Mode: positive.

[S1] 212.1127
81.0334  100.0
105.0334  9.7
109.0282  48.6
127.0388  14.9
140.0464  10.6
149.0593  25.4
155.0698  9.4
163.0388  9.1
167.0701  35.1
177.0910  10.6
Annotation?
Likely Quebrachitol, COC1C(O)C(O)C(O)C(O)C1O or a close isomer (C7H14O6, [M+NH4]+). Estimated probability 0.72. Eluted at 465 s.
Ranked candidates for C7H14O6 [M+NH4]+: 35% Quebrachitol, COC1C(O)C(O)C(O)C(O)C1O; 6% 5-(hydroperoxymethyl)cyclohexane-1,2,3,5-tetrol, OOCC1(O)CC(O)C(O)C(O)C1; 59% something else
Peak assignments: m/z 81.0334 C5H5O+ loss of C2H13NO5; m/z 105.0334 C7H5O+ loss of H13NO5; m/z 109.0282 C6H5O2+ loss of CH13NO4; m/z 127.0388 C6H7O3+ loss of CH11NO3; m/z 140.0464 C7H8O3+•

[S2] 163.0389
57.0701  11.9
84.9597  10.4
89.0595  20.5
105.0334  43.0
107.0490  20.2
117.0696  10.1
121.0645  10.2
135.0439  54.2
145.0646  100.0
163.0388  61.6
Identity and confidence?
Ion formula C9H7O3+; adduct and structure open. A better scan would help confirm this. Eluted at 470 s.

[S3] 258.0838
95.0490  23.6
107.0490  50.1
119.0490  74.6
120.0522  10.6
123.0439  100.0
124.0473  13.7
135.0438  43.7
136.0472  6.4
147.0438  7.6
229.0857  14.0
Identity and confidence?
C15H13O4+; most likely C15H12O4 as [M+H]+. No structure assigned. The selected precursor is its M+1 isotope peak. Estimated probability 0.89. Eluted at 472 s.

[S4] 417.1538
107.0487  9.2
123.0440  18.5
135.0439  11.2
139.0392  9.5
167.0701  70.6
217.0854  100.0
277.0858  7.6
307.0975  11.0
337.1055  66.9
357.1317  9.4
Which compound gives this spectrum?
Tentative composition C22H25O8+. Estimated probability 0.57. Eluted at 474 s.
Peak assignments: m/z 107.0487 C7H7O+; m/z 123.0440 C7H7O2+; m/z 135.0439 C8H7O2+; m/z 139.0392 C7H7O3+; m/z 167.0701 C9H11O3+; m/z 217.0854 C13H13O3+; m/z 337.1055 C20H17O5+ loss of C2H8O3; m/z 357.1317 C20H21O6+ loss of C2H4O2

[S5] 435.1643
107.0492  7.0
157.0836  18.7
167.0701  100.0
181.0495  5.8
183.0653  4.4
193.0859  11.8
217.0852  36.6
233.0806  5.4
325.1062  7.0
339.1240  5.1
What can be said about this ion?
Small ions: 167.0701 C9H11O3+, 107.0492 C7H7O+. Eluted at 475 s.

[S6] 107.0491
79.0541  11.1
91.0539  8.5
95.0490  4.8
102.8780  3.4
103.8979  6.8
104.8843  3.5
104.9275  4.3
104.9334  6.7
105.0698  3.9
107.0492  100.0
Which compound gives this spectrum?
Ion formula C7H7O+; adduct and structure open. Possibly formed in the source. Eluted at 475 s.

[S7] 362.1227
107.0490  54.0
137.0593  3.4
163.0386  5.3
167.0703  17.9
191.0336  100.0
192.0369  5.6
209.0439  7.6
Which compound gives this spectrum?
Tentative composition C18H20NO7+. This ion alone may not settle the call. Estimated probability 0.52. Eluted at 478 s.
Peak assignments: m/z 107.0490 C7H7O+; m/z 163.0386 C9H7O3+ loss of C9H13NO4; m/z 167.0703 C9H11O3+ loss of C9H9NO4; m/z 191.0336 C10H7O4+ loss of C8H13NO3; m/z 209.0439 C10H9O5+ loss of C8H11NO2

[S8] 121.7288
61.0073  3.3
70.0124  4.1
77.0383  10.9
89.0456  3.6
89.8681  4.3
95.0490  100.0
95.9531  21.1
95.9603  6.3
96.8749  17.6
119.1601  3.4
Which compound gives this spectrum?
No annotation. Eluted at 478 s.

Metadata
The study covers: Aspergillaceae sp., Meruliaceae sp.
MS platform: Q Exactive Plus
Study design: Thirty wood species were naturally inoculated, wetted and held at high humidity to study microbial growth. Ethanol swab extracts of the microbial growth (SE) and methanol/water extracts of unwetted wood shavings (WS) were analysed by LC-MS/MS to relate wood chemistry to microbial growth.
Extract: 50/50 methanol/water
Material: unwetted wood shavings
Project: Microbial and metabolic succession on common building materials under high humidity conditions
